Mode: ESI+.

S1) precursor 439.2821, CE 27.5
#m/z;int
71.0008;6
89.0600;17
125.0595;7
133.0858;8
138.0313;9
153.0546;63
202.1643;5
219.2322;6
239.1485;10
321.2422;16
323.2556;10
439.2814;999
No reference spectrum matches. Ranked ion formulas (unconfirmed): C21H44O7P+ 0.72. Top candidate: [M+H]+ of C21H43O7P. If C21H44O7P+: fragments: 321.2422 C20H33O3+, 153.0546 C8H9O3+, 133.0858 C6H13O3+, 125.0595 C7H9O2+, 89.0600 C4H9O2+.

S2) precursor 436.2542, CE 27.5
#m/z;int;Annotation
69.0342;49;C4H5O+
73.0656;91;C4H9O+
79.0549;57;C6H7+
81.0705;97;C6H9+
91.0548;46;C7H7+
93.0704;84;C7H9+
95.0861;75;C7H11+
97.0289;65;C5H5O2+
105.0703;82;C8H9+
107.0860;60;C8H11+
111.0810;59;C7H11O+
119.0857;77;C9H11+
127.0390;78;C6H7O3+
129.0547;380;C6H9O3+
161.1324;143;C12H17+
178.1352;298;C12H18O+•
189.1276;47;C13H17O+
193.1588;49;C13H21O+
207.1380;67;C13H19O2+
239.1640;999;C14H23O3+
257.1745;89;C14H25O4+
409.1829;62;
Ion C20H38NO9+, likely [M+NH4]+ of C20H34O9; structure open.

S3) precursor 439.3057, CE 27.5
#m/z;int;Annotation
89.0603;47;
123.0443;85;C7H7O2+
166.0624;44;
168.0782;61;
169.0496;100;C8H9O4+
181.0496;375;C9H9O4+
181.0855;110;C10H13O3+
183.0657;63;C9H11O4+
184.0732;251;C9H12O4+•
196.0731;879;C10H12O4+•
198.0888;67;
199.0965;78;C10H15O4+
211.0966;999;C11H15O4+
347.2587;52;C22H35O3+
389.2691;42;C24H37O4+
421.2950;283;C25H41O5+
Ion C25H43O6+, likely [M+H]+ of C25H42O6; structure open.
Chance of each structure for C25H42O6 [M+H]+: COCCOCOc1c(C)c(CC(C)(C)C=C(C)CC(C)C)c(OC)c(OC)c1OC 0.38; not listed 0.62

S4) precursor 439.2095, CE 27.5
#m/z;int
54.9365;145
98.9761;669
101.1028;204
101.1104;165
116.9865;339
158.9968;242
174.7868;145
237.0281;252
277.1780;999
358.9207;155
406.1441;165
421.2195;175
Ion formula probably C24H32NaO6+.

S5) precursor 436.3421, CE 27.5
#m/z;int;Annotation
55.0551;344;C4H7+
57.0708;111;C4H9+
67.0551;222;C5H7+
69.0707;349;C5H9+
71.0864;114;C5H11+
79.0549;120;C6H7+
81.0705;314;C6H9+
83.0863;265;C6H11+
95.0861;307;C7H11+
97.1017;200;C7H13+
98.9847;622;
105.0702;107;C8H9+
109.1014;156;C8H13+
121.1015;186;C9H13+
135.1167;142;C10H15+
153.0547;465;C8H9O3+
154.0581;313;
155.0104;550;
265.2518;233;C18H33O+
339.2889;999;C21H39O3+
418.3390;125;
436.3478;255;
Ion formula probably C26H46NO4+. This spectrum alone may not be enough to confirm it.

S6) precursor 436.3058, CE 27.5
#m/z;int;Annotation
55.0551;326;C4H7+
57.0706;155;C4H9+
69.0706;329;C5H9+
71.0865;181;C5H11+
72.0816;259;
83.0861;220;C6H11+
84.0736;162;
95.0861;168;C7H11+
123.0442;536;C7H7O2+
135.1169;208;C10H15+
137.0596;319;C8H9O2+
139.0391;201;C7H7O3+
139.0753;182;C8H11O2+
151.0756;640;C9H11O2+
155.0102;213;
167.0706;783;C9H11O3+
191.0713;320;C11H11O3+
339.2894;215;C21H39O3+
359.2568;999;
Composition C25H42NO5+; not identified further.

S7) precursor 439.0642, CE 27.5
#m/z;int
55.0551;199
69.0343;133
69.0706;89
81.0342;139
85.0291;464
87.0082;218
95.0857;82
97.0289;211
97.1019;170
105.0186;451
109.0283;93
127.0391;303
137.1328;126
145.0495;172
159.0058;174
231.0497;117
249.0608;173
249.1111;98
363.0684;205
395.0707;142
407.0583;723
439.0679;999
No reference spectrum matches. No confident formula. Fragments with one fitting formula: 145.0495 C6H9O4+, 137.1328 C10H17+, 127.0391 C6H7O3+, 109.0283 C6H5O2+, 105.0186 C3H5O4+, 97.0289 C5H5O2+, 95.0857 C7H11+, 87.0082 C3H3O3+.

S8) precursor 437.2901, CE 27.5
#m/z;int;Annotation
55.0552;153;C4H7+
67.0551;588;C5H7+
69.0707;156;C5H9+
79.0549;619;C6H7+
81.0706;577;C6H9+
91.0547;299;C7H7+
93.0705;833;C7H9+
95.0861;499;C7H11+
105.0703;243;C8H9+
107.0859;461;C8H11+
109.1012;165;C8H13+
119.0860;137;C9H11+
121.1014;332;C9H13+
131.0856;208;C10H11+
135.1169;285;C10H15+
145.1012;181;C11H13+
149.1326;274;C11H17+
159.0653;553;C7H11O4+
163.1481;172;C12H19+
243.2109;382;C18H27+
261.2214;999;C18H29O+
377.2693;287;C23H37O4+
Ion formula probably C25H41O6+.

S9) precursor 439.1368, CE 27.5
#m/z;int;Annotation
81.0704;98;C6H9+
95.0862;98;C7H11+
139.0393;98;C7H7O3+
153.0544;176;C8H9O3+
155.1436;137;C10H19O+
177.0553;235;C10H9O3+
191.1070;98;C12H15O2+
193.0502;127;C10H9O4+
203.0521;176;C6H12NaO6+
205.0500;137;C11H9O4+
221.0434;206;
245.0450;127;C13H9O5+
247.0603;166;C13H11O5+
263.0555;470;C13H11O6+
287.0929;98;
295.0858;323;
313.0974;147;
385.2008;206;
395.1682;98;
403.2106;216;
421.2209;294;
439.1431;999;
Ion formula probably C22H24NaO8+.

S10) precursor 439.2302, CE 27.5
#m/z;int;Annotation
95.0856;6;C7H11+
105.0702;6;C8H9+
107.0498;5;C7H7O+
131.0494;5;C9H7O+
161.0604;9;C10H9O2+
163.0757;11;C10H11O2+
167.0705;65;C9H11O3+
179.0703;5;C10H11O3+
181.0863;5;C10H13O3+
193.0863;12;C11H13O3+
201.0371;6;C6H10NaO6+
203.0523;27;C6H12NaO6+
259.1675;8;C15H24NaO2+
355.1558;10;
405.1888;11;
422.7859;5;
439.2308;999;C21H36NaO8+ (precursor)
Ion formula probably C21H36NaO8+.
Chance of each structure for C21H36O8 [M+Na]+: C=CC(C)(O)CC=CC1(C)CCC(C(C)(C)OC2OC(CO)C(O)C(O)C2O)O1 0.14; C=CC(C)(CC=CC1(C)CCC(C(C)(C)O)O1)OC1OC(CO)C(O)C(O)C1O 0.11; C=C1CC(O)C(O)C2(C)CCC(C(C)(C)OC3OC(CO)C(O)C(O)C3O)CC12 0.04; Atractyloside G, C=C1C(O)C(O)CC2(C)CCC(C(C)(C)OC3OC(CO)C(O)C(O)C3O)CC12 0.04; not listed 0.67

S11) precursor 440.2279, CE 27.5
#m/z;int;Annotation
103.0547;40;C8H7+
105.0705;56;C8H9+
107.0495;77;C7H7O+
123.0443;55;C7H7O2+
131.0491;68;C9H7O+
133.0648;52;C9H9O+
161.0597;55;C10H9O2+
163.0753;126;C10H11O2+
167.0703;999;C9H11O3+
181.0857;43;C10H13O3+
193.0860;164;C11H13O3+
355.1537;103;C21H23O5+
387.1797;68;C22H27O6+
405.1912;91;C22H29O7+
Tentatively 5,5'-Dimethoxysecoisolariciresinol, COc1cc(CC(CO)C(CO)Cc2cc(OC)c(O)c(OC)c2)cc(OC)c1O (C22H30O8, [M+NH4]+). Class: Dibenzylbutane lignans.
Chance of each structure for C22H30O8 [M+NH4]+: 5,5'-Dimethoxysecoisolariciresinol, COc1cc(CC(CO)C(CO)Cc2cc(OC)c(O)c(OC)c2)cc(OC)c1O 0.53; not listed 0.47

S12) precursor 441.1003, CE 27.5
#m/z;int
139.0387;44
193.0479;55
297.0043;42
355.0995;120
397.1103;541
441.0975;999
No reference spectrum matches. No confident formula. Mass differences fit CO2 to 397.1103, C3H2O3 to 355.0995. Fragments with one fitting formula: 139.0387 C7H7O3+.

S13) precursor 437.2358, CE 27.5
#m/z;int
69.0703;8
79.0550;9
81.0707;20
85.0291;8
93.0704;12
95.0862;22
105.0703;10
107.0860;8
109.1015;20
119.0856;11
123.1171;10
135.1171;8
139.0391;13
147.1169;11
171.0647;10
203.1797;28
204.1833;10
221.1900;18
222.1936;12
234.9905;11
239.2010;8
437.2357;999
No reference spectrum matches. No confident formula. Fragments with one fitting formula: 147.1169 C11H15+, 139.0391 C7H7O3+, 135.1171 C10H15+, 123.1171 C9H15+, 119.0856 C9H11+, 109.1015 C8H13+, 107.0860 C8H11+, 105.0703 C8H9+, 93.0704 C7H9+, 69.0703 C5H9+.

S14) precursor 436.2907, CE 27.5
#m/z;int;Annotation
67.0550;76;C5H7+
69.0344;60;C4H5O+
69.0706;67;C5H9+
81.0706;923;C6H9+
85.0290;251;C4H5O2+
93.0705;177;C7H9+
95.0861;206;C7H11+
105.0704;109;C8H9+
107.0859;133;C8H11+
109.1015;126;C8H13+
119.0859;68;C9H11+
121.1015;220;C9H13+
123.1171;154;C9H15+
133.1012;92;C10H13+
135.1166;84;C10H15+
139.1120;82;C9H15O+
145.0496;92;C6H9O4+
147.1168;64;C11H15+
163.1481;524;C12H19+
203.1795;703;C15H23+
205.1949;119;C15H25+
221.1900;999;C15H25O+
Ion C21H42NO8+, likely [M+NH4]+ of C21H38O8; structure open. Class: Prenol lipids.

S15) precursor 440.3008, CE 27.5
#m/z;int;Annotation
67.0551;74;C5H7+
81.0706;147;C6H9+
95.0862;103;C7H11+
99.0812;115;C6H11O+
137.0592;140;C8H9O2+
139.0752;202;C8H11O2+
141.0547;138;C7H9O3+
153.0548;115;C8H9O3+
167.0703;843;C9H11O3+
169.9886;77;
177.0921;82;C11H13O2+
195.1741;97;C13H23O+
197.0810;264;C10H13O4+
313.2182;113;
317.2119;74;
331.2269;111;C21H31O3+
345.2433;154;C22H33O3+
349.2368;999;C21H33O4+
350.2413;97;
391.2456;87;
399.2366;107;
440.3012;148;C24H42NO6+ (precursor)
Ion formula probably C24H42NO6+.

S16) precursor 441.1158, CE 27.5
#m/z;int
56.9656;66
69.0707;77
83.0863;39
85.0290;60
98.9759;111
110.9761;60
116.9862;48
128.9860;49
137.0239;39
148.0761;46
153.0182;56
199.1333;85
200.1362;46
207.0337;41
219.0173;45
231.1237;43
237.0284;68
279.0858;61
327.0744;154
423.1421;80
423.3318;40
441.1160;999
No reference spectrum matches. No confident formula.

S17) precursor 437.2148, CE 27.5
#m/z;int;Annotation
71.0497;5;C4H7O+
79.0552;5;C6H7+
81.0705;9;C6H9+
105.0701;5;C8H9+
107.0495;14;C7H7O+
107.0857;5;C8H11+
109.1014;5;C8H13+
123.1170;5;C9H15+
133.1015;5;C10H13+
147.0439;6;C9H7O2+
203.0524;22;C6H12NaO6+
203.1794;5;C15H23+
204.1834;5;
222.1917;5;
249.1118;5;C14H17O4+
257.1502;9;
437.2147;999;C21H34NaO8+ (precursor)
Ion formula probably C21H34NaO8+.

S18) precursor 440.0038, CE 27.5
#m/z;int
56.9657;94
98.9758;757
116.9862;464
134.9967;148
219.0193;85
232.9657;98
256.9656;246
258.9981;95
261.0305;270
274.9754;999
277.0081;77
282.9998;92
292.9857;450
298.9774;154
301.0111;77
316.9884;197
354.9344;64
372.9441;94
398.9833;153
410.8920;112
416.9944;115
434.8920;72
Reads as inorganic or metal-containing ion.

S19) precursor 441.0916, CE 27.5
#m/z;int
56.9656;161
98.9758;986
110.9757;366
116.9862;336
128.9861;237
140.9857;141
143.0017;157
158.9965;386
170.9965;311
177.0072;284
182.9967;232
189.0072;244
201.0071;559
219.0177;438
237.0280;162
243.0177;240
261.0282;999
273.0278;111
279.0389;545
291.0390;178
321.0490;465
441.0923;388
Reads as metal adduct ion.

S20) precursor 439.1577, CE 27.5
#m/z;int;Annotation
79.0549;7;C6H7+
83.0113;7;C2H4NaO2+
84.0189;8;
95.0111;20;C3H4NaO2+
96.0186;12;
107.0496;17;C7H7O+
112.0135;10;
113.0211;35;C3H6NaO3+
153.0544;10;C8H9O3+
154.0583;9;
157.0472;10;C5H10NaO4+
185.0420;36;C6H10NaO5+
201.0379;14;C6H10NaO6+
202.0443;7;
202.0600;33;C10H11NaO3+•
203.0516;6;
213.1023;6;
259.0799;6;C9H16NaO7+
276.0604;6;C12H13NaO6+•
277.0693;9;C12H14NaO6+
277.1043;7;C13H18NaO5+
439.1581;999;C19H28NaO10+ (precursor)
[M+Na]+ of C19H28O10; a weak lead is COc1cc(C=CCO)ccc1OC(CO)COC1OC(CO)C(O)C(O)C1O or something close to it.
Chance of each structure for C19H28O10 [M+Na]+: COc1cc(C=CCO)ccc1OC(CO)COC1OC(CO)C(O)C(O)C1O 0.40; not listed 0.60

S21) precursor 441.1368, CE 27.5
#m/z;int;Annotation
69.0344;16;C4H5O+
81.0342;175;C5H5O+
82.0374;69;
85.0290;53;C4H5O2+
97.0293;20;C5H5O2+
98.9758;37;
110.9760;17;
116.9859;17;
125.0210;55;C4H6NaO3+
128.9865;16;
145.0500;18;C6H9O4+
177.0076;17;
201.0081;19;
219.0192;21;
219.0645;21;C12H11O4+
261.0299;36;
278.0757;84;C12H15NaO6+•
279.0388;19;
279.0839;106;C12H16NaO6+
321.0844;19;
397.1131;23;
441.1393;999;C18H26NaO11+ (precursor)
Ion formula probably C18H26NaO11+.

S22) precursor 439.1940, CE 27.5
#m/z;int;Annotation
81.0341;7;C5H5O+
85.0289;8;C4H5O2+
95.0503;7;
98.9756;7;
105.0703;7;C8H9+
139.0390;7;C7H7O3+
218.1830;6;
225.1478;9;C13H21O3+
277.0911;10;C11H17O8+
368.2487;6;
396.7073;7;
439.1939;999;C20H32NaO9+ (precursor)
Ion formula probably C20H32NaO9+.

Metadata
Species named by the depositors: Ardisia japonica
Mass spectrometer: Q Exactive
Study: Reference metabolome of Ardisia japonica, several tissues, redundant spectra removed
